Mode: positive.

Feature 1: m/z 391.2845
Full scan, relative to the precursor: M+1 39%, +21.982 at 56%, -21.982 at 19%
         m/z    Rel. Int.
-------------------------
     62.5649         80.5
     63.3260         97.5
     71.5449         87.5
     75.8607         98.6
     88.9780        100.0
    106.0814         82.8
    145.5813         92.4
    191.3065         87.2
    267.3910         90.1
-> Ion formula probably C24H39O4+. A better scan would help confirm this. Some main peaks are unassigned, so the spectrum may be mixed. Eluted at 253 s. Collision energy 23.

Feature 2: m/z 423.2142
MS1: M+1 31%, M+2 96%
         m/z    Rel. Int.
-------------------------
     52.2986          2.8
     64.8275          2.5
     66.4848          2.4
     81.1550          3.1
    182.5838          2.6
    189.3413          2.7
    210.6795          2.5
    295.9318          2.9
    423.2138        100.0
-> Ion formula probably C24H32NaO5+. This ion alone may not settle the call. Eluted at 254 s. Collision energy 23.

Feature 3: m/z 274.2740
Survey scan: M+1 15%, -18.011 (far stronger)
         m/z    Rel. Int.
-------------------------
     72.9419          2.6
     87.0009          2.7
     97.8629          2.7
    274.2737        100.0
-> Ion formula probably C16H36NO2+. Eluted at 255 s. Collision energy 23.

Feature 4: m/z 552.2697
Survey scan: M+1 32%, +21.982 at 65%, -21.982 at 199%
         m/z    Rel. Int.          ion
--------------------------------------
     60.0914          8.0
     88.8921          7.1
    164.0084         51.1 C2H8NNaO4P+
    228.9665          9.6
    240.0647          8.0 C14H10NO3+
    283.3113          7.4
    411.2502         47.5 C24H36NaO4+
    463.2208         12.7 C23H37NaO6P+ (C3H7NO2 lost)
    509.2271        100.0 C24H39NaO8P+ (C2H5N lost)
    552.2680         63.3 C26H44NNaO8P+ (precursor)
-> Ion formula probably C26H44NNaO8P+. Eluted at 256 s. Collision energy 23.

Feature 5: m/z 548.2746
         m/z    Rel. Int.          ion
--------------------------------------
    161.9653          4.5
    164.0085         11.0 C2H8NNaO4P+
    184.0733        100.0
    228.9637          7.3
    299.3251          4.4
    407.2546          6.8 C25H36NaO3+
    431.6867          4.9
    505.2321         35.2 C25H39NaO7P+ (C2H5N lost)
    548.2724         26.9 C27H44NNaO7P+ (precursor)
-> Composition C27H44NNaO7P+; not identified further. Class: Glycerophospholipids. A better scan would help confirm this. Confidence 0.95. The spectrum may be mixed. Eluted at 258 s. Collision energy 23.

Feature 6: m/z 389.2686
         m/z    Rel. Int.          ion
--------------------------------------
     57.0336         22.3     C3H5O+
    103.0389        100.0    C4H7O3+
    105.0696         14.5      C8H9+
    143.0050         14.9
    157.0499         14.7    C7H9O4+
    203.1794         15.9    C15H23+
    228.9677         15.0
    269.2275         14.4
    304.7598         15.2
    332.9570         14.7
    369.6663         16.1
    389.2683         23.8 C24H37O4+ (precursor)
-> Ion formula probably C24H37O4+. A better scan would help confirm this. Confidence 0.70. Eluted at 258 s. Collision energy 23.

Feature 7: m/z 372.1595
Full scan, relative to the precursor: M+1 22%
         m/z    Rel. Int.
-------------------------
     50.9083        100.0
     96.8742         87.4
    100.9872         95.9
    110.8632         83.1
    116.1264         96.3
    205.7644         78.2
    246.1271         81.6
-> Ion formula probably C24H22NO3+. A better scan would help confirm this. Some main peaks are unassigned, so the spectrum may be mixed. Eluted at 258 s. Collision energy 23.

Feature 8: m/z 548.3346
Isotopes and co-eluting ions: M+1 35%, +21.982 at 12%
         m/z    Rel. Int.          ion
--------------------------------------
    115.1362          4.3
    147.0177          4.2
    164.0083          6.2
    184.0733        100.0 C5H15NO4P+
    228.9646          6.9
    407.2559          6.0 C20H40O6P+
    505.2307         37.6
    548.3348         21.8 C27H51NO8P+ (precursor)
-> Ion formula probably C27H51NO8P+. A better scan would help confirm this. Confidence 0.81. Eluted at 259 s. Collision energy 23.

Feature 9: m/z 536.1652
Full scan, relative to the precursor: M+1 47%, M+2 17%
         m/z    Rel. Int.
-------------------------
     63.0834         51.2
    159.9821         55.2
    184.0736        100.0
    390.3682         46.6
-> Likely siloxane background ion. A better scan would help confirm this. Confidence 0.93. Eluted at 260 s. Collision energy 23.

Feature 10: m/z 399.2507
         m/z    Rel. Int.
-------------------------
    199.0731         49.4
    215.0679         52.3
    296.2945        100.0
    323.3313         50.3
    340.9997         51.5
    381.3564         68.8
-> Ion formula probably C18H40O7P+. The spectrum may be mixed. Eluted at 260 s. Collision energy 23.

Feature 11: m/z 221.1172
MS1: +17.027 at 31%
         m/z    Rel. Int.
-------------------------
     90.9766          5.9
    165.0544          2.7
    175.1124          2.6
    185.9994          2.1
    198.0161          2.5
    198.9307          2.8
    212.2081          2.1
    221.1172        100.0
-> Ion formula probably C13H17O3+. Eluted at 263 s. Collision energy 23.

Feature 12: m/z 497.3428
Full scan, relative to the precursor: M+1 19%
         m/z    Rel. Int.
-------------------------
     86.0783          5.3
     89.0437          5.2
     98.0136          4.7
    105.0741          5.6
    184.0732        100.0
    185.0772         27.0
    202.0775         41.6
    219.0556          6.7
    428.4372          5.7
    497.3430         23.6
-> Ion formula probably C24H51NO7P+. What was isolated is the M+1 isotope of that ion. Confidence 0.86. Eluted at 264 s. Collision energy 23.

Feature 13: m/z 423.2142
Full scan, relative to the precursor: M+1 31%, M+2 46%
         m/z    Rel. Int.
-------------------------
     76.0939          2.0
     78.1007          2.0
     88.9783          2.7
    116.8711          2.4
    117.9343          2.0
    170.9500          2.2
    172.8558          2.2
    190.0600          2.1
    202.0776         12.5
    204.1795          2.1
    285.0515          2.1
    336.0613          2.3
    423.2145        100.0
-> Ion formula probably C24H32NaO5+. This ion alone may not settle the call. Eluted at 264 s. Collision energy 23.

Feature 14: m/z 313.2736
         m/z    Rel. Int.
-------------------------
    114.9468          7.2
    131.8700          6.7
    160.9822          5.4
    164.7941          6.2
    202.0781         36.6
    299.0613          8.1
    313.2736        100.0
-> Composition C19H37O3+; not identified further. Possibly formed in the source. Eluted at 265 s. Collision energy 23.

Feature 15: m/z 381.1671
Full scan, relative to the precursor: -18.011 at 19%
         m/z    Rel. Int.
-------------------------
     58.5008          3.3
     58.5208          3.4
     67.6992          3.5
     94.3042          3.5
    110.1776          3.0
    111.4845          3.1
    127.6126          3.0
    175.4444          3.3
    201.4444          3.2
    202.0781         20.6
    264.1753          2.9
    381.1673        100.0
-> Ion formula probably C21H26NaO5+. This ion alone may not settle the call. Eluted at 265 s. Collision energy 23.

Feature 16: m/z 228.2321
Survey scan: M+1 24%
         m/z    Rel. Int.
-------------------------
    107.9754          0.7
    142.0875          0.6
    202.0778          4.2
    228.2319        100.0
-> Composition C14H30NO+; not identified further. A better scan would help confirm this. Eluted at 265 s. Collision energy 23.

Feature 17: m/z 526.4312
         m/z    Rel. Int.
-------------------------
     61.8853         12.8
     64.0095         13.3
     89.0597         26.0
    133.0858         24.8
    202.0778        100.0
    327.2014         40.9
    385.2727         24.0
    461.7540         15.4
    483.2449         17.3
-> No annotation. The spectrum may be mixed. Eluted at 266 s. Collision energy 23.

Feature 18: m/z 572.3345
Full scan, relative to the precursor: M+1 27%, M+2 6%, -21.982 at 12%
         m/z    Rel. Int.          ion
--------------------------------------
    133.0861          2.5
    184.0733        100.0 C5H15NO4P+
    572.3349         15.7 C29H51NO8P+ (precursor)
-> Ion formula probably C29H51NO8P+. A better scan would help confirm this. Confidence 0.71. Eluted at 267 s. Collision energy 23.

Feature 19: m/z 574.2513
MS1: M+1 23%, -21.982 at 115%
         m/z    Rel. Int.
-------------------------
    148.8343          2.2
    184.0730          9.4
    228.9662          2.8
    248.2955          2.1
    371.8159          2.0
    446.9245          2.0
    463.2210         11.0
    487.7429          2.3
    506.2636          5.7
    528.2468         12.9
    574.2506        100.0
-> Neutral losses: CH2O2 to 528.2468. Tentative formulas, best first: C21H47NNaO11P2+ (66% of fragment height). The first would be C21H47NO11P2 as [M+Na]+. Under C21H47NNaO11P2+: fragment formulas: 528.2468 C20H45NNaO9P2+, 506.2636 C20H46NO9P2+, 463.2210 C18H41O9P2+. Eluted at 267 s. Collision energy 23.

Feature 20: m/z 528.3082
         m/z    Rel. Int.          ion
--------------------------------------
     78.9033         37.5
     89.0597         65.4
    105.8771         34.3
    133.0861         46.4
    192.0632         32.6
    387.2904        100.0  C25H39O3+
    471.0663         36.8
    511.3853         38.0
-> Ion formula probably C27H47NO7P+. Confidence 0.74. The spectrum may be mixed. Eluted at 267 s. Collision energy 23.

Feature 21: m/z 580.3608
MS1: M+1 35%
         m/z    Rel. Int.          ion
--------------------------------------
     69.9633          4.4
    126.1098          5.7
    138.0728          4.7
    184.0734        100.0 C5H15NO4P+
    202.0896         10.1
    217.2606          5.1
    241.8971          4.9
    305.0211          5.4
    353.6877          5.1
    580.3595         63.0 C28H55NO9P+ (precursor)
-> Ion formula probably C28H55NO9P+. Class: Glycerophospholipids. Confidence 0.51. Eluted at 268 s. Collision energy 23.

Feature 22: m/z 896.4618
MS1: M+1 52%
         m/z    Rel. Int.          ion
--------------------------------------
    154.1061          5.7
    155.1069          9.7   C9H15O2+
    225.1120         96.1  C12H17O4+
    228.9673          9.3
    275.2016          6.2
    287.0025          5.7  C10H7O10+
    386.3412          6.4  C26H44NO+
    395.2061        100.0  C21H31O7+
    467.2270         14.4  C24H35O9+
    514.9915          6.0
    637.3212         19.0 C33H49O12+
    805.2961          5.7
    807.4163         29.4 C42H63O15+ (C3H7NO2 lost)
    810.8525          6.1
-> C45H70NO17+; most likely C45H66O17 as [M+NH4]+. No structure assigned. Class: Carboxylic acids and derivatives. Confidence 0.84. Eluted at 269 s. Collision energy 23.

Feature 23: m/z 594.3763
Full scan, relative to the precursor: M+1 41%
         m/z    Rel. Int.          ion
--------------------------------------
     70.8883          3.1
     79.0266          3.3
     83.9468          3.1
    113.9331          3.3
    125.9102          2.9
    128.1489          3.2
    166.0072          3.1
    184.0733        100.0 C5H15NO4P+
    215.2012          3.9
    228.9714          4.0
    326.3955          3.4
    535.2419          6.8
    594.3756         43.9 C29H57NO9P+ (precursor)
-> Tentatively the lipid PC 21:1;O (C29H56NO9P, [M+H]+). A better scan would help confirm this. Confidence 0.59. Eluted at 269 s. Collision energy 23.

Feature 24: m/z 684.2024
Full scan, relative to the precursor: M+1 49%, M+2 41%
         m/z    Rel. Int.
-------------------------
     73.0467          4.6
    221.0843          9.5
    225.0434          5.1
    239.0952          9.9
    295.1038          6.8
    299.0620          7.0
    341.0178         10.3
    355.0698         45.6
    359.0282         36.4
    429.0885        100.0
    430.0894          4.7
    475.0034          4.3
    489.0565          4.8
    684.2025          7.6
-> Likely siloxane background ion. Confidence 0.95. Eluted at 270 s. Collision energy 23.

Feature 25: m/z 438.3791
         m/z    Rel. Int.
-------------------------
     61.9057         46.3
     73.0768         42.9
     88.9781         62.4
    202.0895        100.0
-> Ion formula probably C23H52NO6+. A better scan would help confirm this. Some main peaks are unassigned, so the spectrum may be mixed. Eluted at 270 s. Collision energy 23.

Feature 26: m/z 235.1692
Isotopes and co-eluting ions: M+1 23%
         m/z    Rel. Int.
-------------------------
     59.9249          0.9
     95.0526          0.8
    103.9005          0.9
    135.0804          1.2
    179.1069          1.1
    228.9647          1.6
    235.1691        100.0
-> Composition C15H23O2+; not identified further. A better scan would help confirm this. Eluted at 271 s. Collision energy 23.

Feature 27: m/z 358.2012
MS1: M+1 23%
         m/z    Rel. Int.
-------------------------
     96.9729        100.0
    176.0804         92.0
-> Ion formula probably C21H28NO4+. A better scan would help confirm this. Eluted at 273 s. Collision energy 23.

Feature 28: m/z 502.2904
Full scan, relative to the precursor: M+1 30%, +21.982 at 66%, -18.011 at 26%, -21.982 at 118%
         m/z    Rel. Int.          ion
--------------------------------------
    120.9663         10.4
    164.0083         40.0 C2H8NNaO4P+
    176.9788          7.1
    189.8707          7.6
    228.9592          9.6
    278.6921         10.3
    292.1538          9.3
    299.0615         10.6
    339.2897         17.1  C21H39O3+
    452.7745          8.5
    459.2477         83.1 C21H41NaO7P+ (C2H5N lost)
    502.2897        100.0 C23H46NNaO7P+ (precursor)
-> C23H46NNaO7P+; most likely C23H46NO7P as [M+Na]+. No structure assigned. Confidence 0.93. Eluted at 273 s. Collision energy 23.

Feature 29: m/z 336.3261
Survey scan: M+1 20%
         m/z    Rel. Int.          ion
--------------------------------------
     77.0550         13.3
    202.0895         23.1
    228.9622         15.7
    301.2894         17.6 C22H37+ (H2O + NH3 lost)
    319.2780         15.4
    319.2999         55.5 C22H39O+ (NH3 lost)
    336.3260        100.0 C22H42NO+ (precursor)
-> Ion formula probably C22H42NO+. Confidence 0.76. Eluted at 274 s. Collision energy 23.

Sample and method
Species: Homo sapiens
Acquired on: Thermo Orbitrap Exploris 240
Sample metadata: strain: HFF-hTERT fibroblasts; time: 72 hours post infection; treatment: HCMV infection (TB40/E-GFP); material: cultured fibroblast cells; chromatography: Reversed phase; Phenomenex Kinetex C18 (100 x 2.1mm,2.6um)
Dataset: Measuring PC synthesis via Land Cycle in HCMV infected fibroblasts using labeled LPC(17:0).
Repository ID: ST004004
